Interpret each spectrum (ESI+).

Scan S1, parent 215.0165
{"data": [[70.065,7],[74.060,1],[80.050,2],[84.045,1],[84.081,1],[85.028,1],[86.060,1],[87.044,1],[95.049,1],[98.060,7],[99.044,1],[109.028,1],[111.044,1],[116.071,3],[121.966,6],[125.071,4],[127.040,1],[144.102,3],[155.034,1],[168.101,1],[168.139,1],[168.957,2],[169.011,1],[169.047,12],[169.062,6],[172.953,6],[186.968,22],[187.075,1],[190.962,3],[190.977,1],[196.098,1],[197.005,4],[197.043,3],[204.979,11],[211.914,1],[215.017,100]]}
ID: No confident match or formula. It comes off at 328 s.

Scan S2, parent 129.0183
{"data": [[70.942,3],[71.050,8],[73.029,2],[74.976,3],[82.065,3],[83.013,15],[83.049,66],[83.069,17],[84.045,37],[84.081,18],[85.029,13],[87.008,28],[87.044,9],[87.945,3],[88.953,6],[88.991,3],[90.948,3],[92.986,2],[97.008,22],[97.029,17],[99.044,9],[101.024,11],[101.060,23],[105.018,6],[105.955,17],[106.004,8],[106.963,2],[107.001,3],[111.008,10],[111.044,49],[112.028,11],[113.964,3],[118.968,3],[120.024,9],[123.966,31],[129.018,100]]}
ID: Precursor loses CO to 101.024, C2H2O to 87.008, CO2 to 85.029, CH2O2 to 83.013. By mass alone: 111.008 C5H3O3+, 97.029 C5H5O2+, 87.008 C3H3O3+, 85.029 C4H5O2+, 83.013 C4H3O2+. It comes off at 331 s.

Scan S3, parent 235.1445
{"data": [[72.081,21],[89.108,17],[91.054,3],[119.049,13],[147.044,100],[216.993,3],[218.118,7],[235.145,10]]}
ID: Likely Coumaroyl putrescin, NCCCCNC(=O)C=Cc1ccc(O)cc1 or a close isomer (C13H18N2O2, [M+H]+). Likely class: Cinnamic acids and derivatives. Confidence 0.83. It comes off at 334 s.
Chance of each structure for C13H18N2O2 [M+H]+: Coumaroyl putrescin, NCCCCNC(=O)C=Cc1ccc(O)cc1 (0.45); something else (0.55)
Peak assignments: 72.081 C4H10N+; 89.108 C4H13N2+; 119.049 C8H7O+; 147.044 C9H7O2+ (C4H12N2 lost); 218.118 C13H16NO2+ (NH3 lost); 235.145 C13H19N2O2+ (precursor)

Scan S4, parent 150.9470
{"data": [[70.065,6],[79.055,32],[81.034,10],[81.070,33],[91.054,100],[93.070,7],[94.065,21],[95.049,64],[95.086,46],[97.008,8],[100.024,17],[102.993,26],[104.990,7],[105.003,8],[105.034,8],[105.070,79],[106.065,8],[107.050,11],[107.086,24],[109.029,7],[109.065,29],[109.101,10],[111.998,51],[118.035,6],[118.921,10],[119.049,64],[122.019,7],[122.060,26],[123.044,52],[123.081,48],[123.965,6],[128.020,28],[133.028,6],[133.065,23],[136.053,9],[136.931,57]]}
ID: Unassigned. It comes off at 335 s.

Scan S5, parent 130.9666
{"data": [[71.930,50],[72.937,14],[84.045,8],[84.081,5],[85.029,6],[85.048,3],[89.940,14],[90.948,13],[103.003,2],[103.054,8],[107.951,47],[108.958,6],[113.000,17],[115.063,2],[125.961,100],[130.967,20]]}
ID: Likely inorganic or metal-containing ion. Confidence 0.80. It comes off at 336 s.

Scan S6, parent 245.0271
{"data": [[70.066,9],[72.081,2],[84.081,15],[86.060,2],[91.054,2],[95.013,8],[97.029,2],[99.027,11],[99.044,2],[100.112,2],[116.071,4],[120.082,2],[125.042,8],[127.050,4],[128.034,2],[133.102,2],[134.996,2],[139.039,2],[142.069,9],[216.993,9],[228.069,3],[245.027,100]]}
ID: By mass alone: 95.013 C5H3O2+, 91.054 C7H7+. It comes off at 339 s.

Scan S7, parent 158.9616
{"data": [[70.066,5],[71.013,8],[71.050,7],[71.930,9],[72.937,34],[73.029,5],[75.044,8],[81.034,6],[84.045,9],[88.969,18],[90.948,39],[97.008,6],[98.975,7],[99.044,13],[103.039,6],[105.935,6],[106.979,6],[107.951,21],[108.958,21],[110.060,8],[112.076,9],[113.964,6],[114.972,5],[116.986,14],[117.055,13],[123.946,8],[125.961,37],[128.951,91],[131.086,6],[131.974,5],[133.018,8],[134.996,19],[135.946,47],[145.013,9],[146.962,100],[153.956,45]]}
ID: Likely inorganic or metal-containing ion. Confidence 0.80. It comes off at 341 s.

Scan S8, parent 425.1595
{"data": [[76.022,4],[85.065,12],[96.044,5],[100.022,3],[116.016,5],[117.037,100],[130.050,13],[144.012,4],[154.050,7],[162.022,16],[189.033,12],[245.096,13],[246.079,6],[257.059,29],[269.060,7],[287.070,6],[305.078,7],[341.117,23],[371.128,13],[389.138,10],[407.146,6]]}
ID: Precursor loses 3 H2O to 371.128, C6H12O6 to 245.096. By mass alone: 154.050 C7H8NO3+, 130.050 C5H8NO3+, 96.044 C5H6NO+, 85.065 C5H9O+. It comes off at 344 s.

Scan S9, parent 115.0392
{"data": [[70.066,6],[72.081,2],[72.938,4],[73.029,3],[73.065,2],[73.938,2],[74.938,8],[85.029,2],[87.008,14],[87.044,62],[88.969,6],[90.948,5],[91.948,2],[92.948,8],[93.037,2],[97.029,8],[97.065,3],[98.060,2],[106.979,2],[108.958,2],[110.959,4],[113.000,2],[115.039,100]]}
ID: C5H7O3+; most likely C5H6O3 as [M+H]+. No structure assigned. This scan alone may not settle the call. Confidence 0.83. It comes off at 345 s.
Chance of each structure for C5H6O3 [M+H]+: CC1=C(O)C(=O)CO1 (0.14); 2,3-dihydro-1,4-dioxepin-5-one, O=C1C=COCCO1 (0.07); oxane-2,4-dione, O=C1CCOC(=O)C1 (0.04); something else (0.75)
Peak assignments: 73.029 C3H5O2+ (C2H2O lost); 87.008 C3H3O3+ (C2H4 lost); 87.044 C4H7O2+ (CO lost); 97.029 C5H5O2+ (H2O lost); 115.039 C5H7O3+ (precursor)

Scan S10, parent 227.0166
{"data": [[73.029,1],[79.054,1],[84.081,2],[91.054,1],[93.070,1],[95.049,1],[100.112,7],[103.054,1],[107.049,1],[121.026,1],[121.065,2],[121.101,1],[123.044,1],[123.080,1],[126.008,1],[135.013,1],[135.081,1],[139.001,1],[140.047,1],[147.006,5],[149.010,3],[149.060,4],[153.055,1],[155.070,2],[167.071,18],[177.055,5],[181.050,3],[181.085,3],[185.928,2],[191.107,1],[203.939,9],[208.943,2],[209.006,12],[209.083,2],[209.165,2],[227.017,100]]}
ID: C7H8NaO7+; most likely C7H8O7 as [M+Na]+. No structure assigned. It comes off at 346 s.

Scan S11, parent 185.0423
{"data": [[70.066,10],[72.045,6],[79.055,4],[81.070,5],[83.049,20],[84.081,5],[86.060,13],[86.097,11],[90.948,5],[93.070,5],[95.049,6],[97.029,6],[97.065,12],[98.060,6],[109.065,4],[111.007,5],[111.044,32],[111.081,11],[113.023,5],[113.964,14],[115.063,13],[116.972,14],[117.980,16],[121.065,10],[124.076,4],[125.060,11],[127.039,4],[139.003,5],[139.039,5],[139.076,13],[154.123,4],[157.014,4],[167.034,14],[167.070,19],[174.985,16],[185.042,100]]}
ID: By mass alone: 113.023 C5H5O3+, 111.007 C5H3O3+, 83.049 C5H7O+. It comes off at 346 s.

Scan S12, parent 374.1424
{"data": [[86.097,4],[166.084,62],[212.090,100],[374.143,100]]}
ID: Tentative composition C14H25NNaO9+. This scan alone may not settle the call. Confidence 0.87. It comes off at 354 s.
Peak assignments: 166.084 C7H13NNaO2+; 212.090 C8H15NNaO4+; 374.143 C14H25NNaO9+ (precursor)

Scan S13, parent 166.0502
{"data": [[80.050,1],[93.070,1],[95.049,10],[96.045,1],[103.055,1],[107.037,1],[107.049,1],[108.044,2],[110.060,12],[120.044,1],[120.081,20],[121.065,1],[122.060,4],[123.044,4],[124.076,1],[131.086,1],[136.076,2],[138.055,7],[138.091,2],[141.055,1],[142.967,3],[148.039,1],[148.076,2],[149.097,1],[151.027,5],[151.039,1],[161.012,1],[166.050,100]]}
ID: C8H8NO3+; most likely C8H7NO3 as [M+H]+. No structure assigned. Confidence 0.87. It comes off at 354 s.
Chance of each structure for C8H7NO3 [M+H]+: Coixol, COc1ccc2nc(O)oc2c1 (0.45); 5-methoxy-3H-1,3-benzoxazol-2-one, COc1ccc2oc(=O)[nH]c2c1 (0.11); something else (0.44)
Peak assignments: 80.050 C5H6N+ (C3H2O3 lost); 95.049 C6H7O+ (C2HNO2 lost); 108.044 C6H6NO+ (C2H2O2 lost); 110.060 C6H8NO+ (C2O2 lost); 122.060 C7H8NO+ (CO2 lost); 123.044 C7H7O2+ (HNCO lost); 138.055 C7H8NO2+ (CO lost); 148.039 C8H6NO2+ (H2O lost); 151.027 C7H5NO3+•; 166.050 C8H8NO3+ (precursor)

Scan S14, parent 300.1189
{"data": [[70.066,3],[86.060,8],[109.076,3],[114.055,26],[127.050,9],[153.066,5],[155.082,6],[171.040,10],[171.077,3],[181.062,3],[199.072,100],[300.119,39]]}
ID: C12H18N3O6+; most likely C12H17N3O6 as [M+H]+. No structure assigned. Confidence 0.89. It comes off at 355 s.
Peak assignments: 86.060 C4H8NO+; 114.055 C5H8NO2+; 127.050 C5H7N2O2+; 153.066 C7H9N2O2+; 155.082 C7H11N2O2+; 171.040 C6H7N2O4+; 199.072 C8H11N2O4+; 300.119 C12H18N3O6+ (precursor)

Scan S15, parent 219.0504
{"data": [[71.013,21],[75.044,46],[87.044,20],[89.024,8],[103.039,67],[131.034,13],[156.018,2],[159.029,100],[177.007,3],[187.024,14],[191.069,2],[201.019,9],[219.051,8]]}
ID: C8H11O7+; most likely C8H10O7 as [M+H]+. No structure assigned. Confidence 0.76. It comes off at 356 s.
Peak assignments: 71.013 C3H3O2+; 75.044 C3H7O2+; 87.044 C4H7O2+; 89.024 C3H5O3+; 103.039 C4H7O3+; 131.034 C5H7O4+ (C3H4O3 lost); 159.029 C6H7O5+ (C2H4O2 lost); 187.024 C7H7O6+ (CH4O lost); 219.051 C8H11O7+ (precursor)

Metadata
Source given for the study: Solanum lycopersicum
MS platform: Q Exactive
Sample: material: soil; extract: methanol-water (1:1); method: Scherzo column, positive ESI, Q Exactive
Data set: Tomato Endophyte Positive Mode
Keywords: Tomato, Endophyte
Repository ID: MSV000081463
